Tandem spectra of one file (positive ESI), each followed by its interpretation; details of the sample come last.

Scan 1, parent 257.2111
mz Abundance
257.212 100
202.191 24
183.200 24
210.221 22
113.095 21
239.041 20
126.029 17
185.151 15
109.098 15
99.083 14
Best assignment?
Tentative composition C15H29O3+. A better scan would help confirm this. RT 354 s.

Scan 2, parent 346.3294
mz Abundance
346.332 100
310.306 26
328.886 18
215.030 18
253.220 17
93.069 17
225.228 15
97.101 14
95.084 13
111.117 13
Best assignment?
Tentative composition C20H44NO3+. A better scan would help confirm this. RT 361 s.

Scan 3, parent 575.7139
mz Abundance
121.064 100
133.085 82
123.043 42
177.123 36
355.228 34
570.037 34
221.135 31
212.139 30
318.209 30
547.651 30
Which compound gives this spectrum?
Formula: undetermined. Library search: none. RT 383 s.

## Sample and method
Organism: Homo sapiens
Mass spectrometer: maXis
Run details: clinical group: healthy; treatment: common beauty products applied; material: skin swab, Arm; time: week 5.5; method: C18 positive ESI, maXis Q-TOF
Dataset: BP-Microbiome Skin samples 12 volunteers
